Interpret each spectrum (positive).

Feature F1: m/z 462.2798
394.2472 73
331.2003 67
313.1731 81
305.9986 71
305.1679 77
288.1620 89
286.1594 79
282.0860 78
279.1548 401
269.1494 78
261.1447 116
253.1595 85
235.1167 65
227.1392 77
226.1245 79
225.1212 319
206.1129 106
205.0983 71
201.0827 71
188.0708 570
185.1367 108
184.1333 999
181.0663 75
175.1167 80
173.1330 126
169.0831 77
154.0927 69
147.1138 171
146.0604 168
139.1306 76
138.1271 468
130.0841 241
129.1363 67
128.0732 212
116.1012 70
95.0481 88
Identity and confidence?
Fragments with one fitting formula: 173.1330 C13H17+, 138.1271 C9H16N+. Retention time: 55 s.

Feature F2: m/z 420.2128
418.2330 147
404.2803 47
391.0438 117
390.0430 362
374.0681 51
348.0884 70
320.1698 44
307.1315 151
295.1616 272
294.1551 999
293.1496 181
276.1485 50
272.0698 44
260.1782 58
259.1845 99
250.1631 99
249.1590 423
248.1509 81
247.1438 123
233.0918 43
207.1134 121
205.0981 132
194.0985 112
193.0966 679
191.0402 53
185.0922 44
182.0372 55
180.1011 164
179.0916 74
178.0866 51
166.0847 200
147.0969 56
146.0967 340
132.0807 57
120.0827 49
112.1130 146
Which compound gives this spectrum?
Fragments with one fitting formula: 146.0967 C10H12N+, 132.0807 C9H10N+. Retention time: 211 s.

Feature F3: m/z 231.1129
190.9771 45
188.0706 233 C11H10NO2+ (C2H5N lost)
187.1257 43
187.0847 44
180.1017 52
172.0745 107
170.0580 101
169.0814 55
168.0820 335
167.0686 172
167.0302 58
166.0589 43
160.1037 43
159.0985 161
158.0966 999 C11H12N+ (C2H3NO2 lost)
157.0904 172
156.0800 211 C11H10N+ (C2H5NO2 lost)
155.0627 42
154.0668 149
153.0032 51
152.0399 53
146.0580 216
144.0735 126
143.0722 860 C10H9N+•
142.8343 55
142.0752 68
132.0794 58
131.0721 150 C9H9N+•
130.0655 291 C9H8N+
117.0732 59
116.0458 61
115.0608 63
107.0473 49
103.0550 54 C8H7+
Annotation?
[M+H]+ of C13H14N2O2; probably Tetrahydroharman-3-carboxylic acid, CC1NC(C(=O)O)Cc2c1[nH]c1ccccc21 or a near isomer. Estimated probability 0.82. Retention time: 99 s.
Chance of each structure for C13H14N2O2 [M+H]+: 0.49 Tetrahydroharman-3-carboxylic acid, CC1NC(C(=O)O)Cc2c1[nH]c1ccccc21 | 0.51 something else

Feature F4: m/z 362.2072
345.1784 54
263.1370 38
249.1566 25
248.1474 77
247.9408 17
247.1441 344 C14H19N2O2+
247.1100 15
230.1169 113 C14H16NO2+
229.1346 42
219.1490 50 C13H19N2O+
204.1030 34
203.1289 24
202.1219 150 C13H16NO+
201.1367 260
201.1025 15
189.0985 18
184.1127 24
183.1099 16
174.1273 19
163.0687 18
158.0957 16
155.0926 16
147.1114 19
146.0919 16
137.0855 15
131.0497 108 C9H7O+
121.0832 80
120.1334 16
120.0809 999 C8H10N+
116.0706 251 C5H10NO2+
114.0547 34
110.0983 19
103.0537 57 C8H7+
100.0768 122
93.0701 17
91.0555 17
What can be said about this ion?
[M+H]+ of C19H27N3O4; a weak lead is Val-Phe-Pro, CC(C)C(N)C(=O)NC(Cc1ccccc1)C(=O)N1CCCC1C(=O)O or something close to it. Likely class: Carboxylic acids and derivatives. Estimated probability 0.52. Retention time: 177 s.
Chance of each structure for C19H27N3O4 [M+H]+: 0.07 Val-Phe-Pro, CC(C)C(N)C(=O)NC(Cc1ccccc1)C(=O)N1CCCC1C(=O)O | 0.05 Phe-Val-Pro, CC(C)C(NC(=O)C(N)Cc1ccccc1)C(=O)N1CCCC1C(=O)O | 0.88 something else

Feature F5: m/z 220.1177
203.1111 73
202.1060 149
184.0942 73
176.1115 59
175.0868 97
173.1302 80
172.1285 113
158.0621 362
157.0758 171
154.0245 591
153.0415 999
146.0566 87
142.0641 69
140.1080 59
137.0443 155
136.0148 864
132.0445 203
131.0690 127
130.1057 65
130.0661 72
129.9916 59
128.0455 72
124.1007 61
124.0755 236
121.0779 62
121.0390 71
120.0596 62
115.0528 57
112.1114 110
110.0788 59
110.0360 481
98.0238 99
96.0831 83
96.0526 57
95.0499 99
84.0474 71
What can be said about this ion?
Tentative composition C9H18NO5+. Retention time: 33 s.

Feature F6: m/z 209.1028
192.1072 36
191.1161 46
190.0334 52
164.1215 41
163.1643 39
161.1073 127
157.8386 35
149.1084 89
149.0116 51
148.1151 48
146.1244 37
146.0693 58
145.0680 73
144.9996 45
139.0480 69
138.0433 62
137.0460 999 C5H5N4O+ (C4H8O lost)
133.0871 46
131.0717 35
128.0600 43
126.0167 37
120.0795 65
120.0397 67
119.0350 73 C5H3N4+ (C4H10O2 lost)
116.9872 40
110.0604 48 C6H8NO+ (C3H5N3O lost)
110.0312 38
108.0686 46
107.0515 35
105.9774 37
105.0702 42
105.0337 117 C7H5O+
95.0752 54
94.0431 91
91.0567 42
Best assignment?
C9H13N4O2+; most likely C9H12N4O2 as [M+H]+. No structure assigned. Estimated probability 0.80. Retention time: 36 s.
Chance of each structure for C9H12N4O2 [M+H]+: 0.06 OCCCCOc1ncnc2nc[nH]c12 (in silico) | 0.06 CCC(O)COc1ncnc2nc[nH]c12 (in silico) | 0.05 9-(4-hydroxybutyl)-1H-purin-6-one, O=c1[nH]cnc2c1ncn2CCCCO | 0.83 something else

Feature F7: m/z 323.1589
287.0554 45
278.2129 40
263.1761 50
253.1563 50
244.1356 44
240.1270 41
238.1197 42
236.1598 46
233.0881 36
225.1709 40
194.0370 40
192.0370 41
184.1205 42
183.0844 70
182.0824 120
164.0700 999 C9H10NO2+
149.0614 42
147.0501 64
146.9784 43
146.0796 45
143.0904 45
140.9541 38
139.0509 37
137.0777 45
136.0746 799 C8H10NO+
132.0861 49
126.0815 63
124.0758 108 C7H10NO+
117.0606 48
116.0720 91
110.0765 71
109.0891 54
108.0769 40
107.0837 37
96.0832 42
84.0803 51 C5H10N+
Annotation?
Tentative composition C16H23N2O5+. Estimated probability 0.54. Retention time: 189 s.

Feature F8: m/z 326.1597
285.8610 48
283.1745 56
282.0699 48
279.1699 49
242.0768 65
233.1680 58
221.9880 49
216.9621 48
211.1435 50
203.1229 72
193.1007 57 C15H13+
192.1043 314
189.0505 50
188.0660 60
183.1151 54
176.0738 53
166.0577 50
164.0957 53
156.1523 64
153.1388 62
147.1021 142
147.0799 51 C10H11O+
146.0965 999 C10H12N+
140.1052 52
137.0691 50
131.0521 63
125.0747 50
122.0294 54
121.0845 50
120.0796 134
115.0625 80
112.0579 71
107.0508 60
104.0514 51
103.0356 61
84.0806 149 C5H10N+
Best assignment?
Tentative composition C16H24NO6+. Estimated probability 0.58. Retention time: 46 s.

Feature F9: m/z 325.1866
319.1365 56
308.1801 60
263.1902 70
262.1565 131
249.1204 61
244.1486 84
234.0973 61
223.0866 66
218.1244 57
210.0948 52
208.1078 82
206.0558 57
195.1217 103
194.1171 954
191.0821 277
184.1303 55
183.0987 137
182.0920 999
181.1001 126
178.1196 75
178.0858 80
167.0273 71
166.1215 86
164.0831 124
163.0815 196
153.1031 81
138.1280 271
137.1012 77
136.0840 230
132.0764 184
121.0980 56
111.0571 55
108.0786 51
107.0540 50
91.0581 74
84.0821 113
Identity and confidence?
Fragments with one fitting formula: 138.1280 C9H16N+. Formula candidates: C15H25N4O4+, score 0.24. Retention time: 156 s.

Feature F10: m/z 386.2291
384.2012 96
324.1961 79
318.0907 75
293.1431 80
273.1432 276 C12H21N2O5+
270.1197 85
260.0724 79
253.1981 73
232.1182 245 C10H18NO5+
225.1202 105
225.0976 114
223.1517 78
221.0539 73
212.1833 96
211.1801 688 C12H23N2O+
211.1091 104 C13H13N3+•
199.1055 96
192.1446 74
181.0994 73
177.0979 80
173.1315 80 C13H17+
172.0854 91
169.0186 85
165.0592 76
164.0685 79
159.0910 98 C10H11N2+
155.1051 73
135.0859 83
127.0840 103
126.1527 74
121.9900 81
116.0740 128
114.1176 80
112.1135 999
98.0963 536 C6H12N+
93.0685 78
Which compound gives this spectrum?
Tentative composition C18H32N3O6+. A better scan would help confirm this. Estimated probability 0.66. Retention time: 184 s.

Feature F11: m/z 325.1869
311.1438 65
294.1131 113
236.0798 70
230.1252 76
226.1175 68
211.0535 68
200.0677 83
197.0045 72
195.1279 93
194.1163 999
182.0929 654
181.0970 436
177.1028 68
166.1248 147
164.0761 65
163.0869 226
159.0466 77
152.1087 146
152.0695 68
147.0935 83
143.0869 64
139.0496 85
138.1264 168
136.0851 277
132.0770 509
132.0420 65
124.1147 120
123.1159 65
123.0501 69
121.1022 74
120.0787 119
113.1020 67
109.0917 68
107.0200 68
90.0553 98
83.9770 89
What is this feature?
Fragments with one fitting formula: 139.0496 C6H7N2O2+, 123.1159 C9H15+, 90.0553 C3H8NO2+. Formula candidates: C15H25N4O4+, score 0.10. Retention time: 158 s.

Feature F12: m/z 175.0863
175.0896 80
162.9868 45
157.0652 101
156.0687 115 C10H8N2+•
140.0474 37
138.9503 40
134.0594 37
133.0537 40
133.0081 35
132.0748 51
131.0676 233
130.0651 999 C9H8N+ (CH3NO lost)
128.0481 47
118.0654 128 C8H8N+ (C2H3NO lost)
117.0832 45
117.0583 62
113.0419 34
102.0467 39
98.0643 59
Identity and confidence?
C10H11N2O+; most likely C10H10N2O as [M+H]+. No structure assigned. A better scan would help confirm this. Estimated probability 0.92. Retention time: 47 s.
Chance of each structure for C10H10N2O [M+H]+: 0.31 2-amino-1-(1H-indol-3-yl)ethanone, NCC(=O)c1c[nH]c2ccccc12 | 0.69 something else

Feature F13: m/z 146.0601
144.0413 15
134.0640 22
119.0682 54
118.1230 16
118.0644 676 C8H8N+ (CO lost)
117.0573 999 C8H7N+•
116.0468 15
95.0434 18
93.0680 20
92.0605 78
91.0550 812 C7H7+ (C2HNO lost)
90.0474 51
89.0609 21
89.0388 84 C7H5+ (C2H3NO lost)
What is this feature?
Composition C9H8NO+; not identified further. Likely class: Indoles and derivatives. A better scan would help confirm this. Estimated probability 0.98. Retention time: 186 s.

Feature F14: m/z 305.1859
288.1938 49
272.2008 34
258.1319 62
257.1264 137
249.1635 36
248.0772 34
242.1054 52
241.1356 32
229.1344 242 C14H17N2O+ (C3H8O2 lost)
214.1203 41
212.1048 66
202.1444 34
201.1399 70
201.1133 41
192.1019 351 C11H14NO2+
187.1013 42
181.0470 31
180.1013 171 C10H14NO2+
173.0688 41
172.0876 41
166.0815 37
147.1003 122
146.0961 999 C10H12N+
144.0822 43
142.0749 53
138.0952 38
136.0744 39
131.0453 40 C4H7N2O3+
129.0668 51
128.0630 50
120.0799 205 C8H10N+
113.1215 40
112.1119 31
105.0698 91 C8H9+
93.0683 35
92.0607 35
Identity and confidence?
Tentative composition C17H25N2O3+. Estimated probability 0.56. Retention time: 212 s.

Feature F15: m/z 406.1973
308.1344 38
307.1259 116
282.1189 169
273.1577 23
261.1231 40
255.1343 21
250.1055 22
246.1678 27
245.1659 228
238.1282 21
237.1201 32
230.1262 24
226.1561 23
220.1135 30
219.1133 26
211.0894 26
205.0961 53 C11H13N2O2+
193.0961 93 C10H13N2O2+
192.0981 28
186.0844 22
180.1112 25
174.1297 62
166.0881 58
160.0590 24
147.1003 61
146.1938 22
146.0964 999 C10H12N+
146.0561 23
135.0502 21
130.0665 21
129.1036 27
122.0607 41 C7H8NO+
120.0798 69 C8H10N+
118.0667 26
105.0687 23
98.0956 258 C6H12N+
Identity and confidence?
Tentative composition C20H28N3O6+. Estimated probability 0.62. Retention time: 190 s.

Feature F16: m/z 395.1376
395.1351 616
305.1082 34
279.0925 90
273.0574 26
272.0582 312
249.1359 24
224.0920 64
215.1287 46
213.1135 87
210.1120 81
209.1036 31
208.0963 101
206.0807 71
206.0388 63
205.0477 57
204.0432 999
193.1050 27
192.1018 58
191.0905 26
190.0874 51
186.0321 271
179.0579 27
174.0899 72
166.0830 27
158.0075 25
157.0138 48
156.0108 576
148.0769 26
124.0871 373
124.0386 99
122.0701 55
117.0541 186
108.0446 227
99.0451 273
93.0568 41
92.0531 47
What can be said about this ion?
Fragments with one fitting formula: 117.0541 C5H9O3+, 108.0446 C6H6NO+. Formula candidates: C17H23N4O5S+, score 0.41. Retention time: 162 s.

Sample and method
Organism: Mus musculus
MS platform: impact
Method: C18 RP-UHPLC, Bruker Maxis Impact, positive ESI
Extract: methanol-water (1:1)
Material: caecum tissue
Health: healthy
Study: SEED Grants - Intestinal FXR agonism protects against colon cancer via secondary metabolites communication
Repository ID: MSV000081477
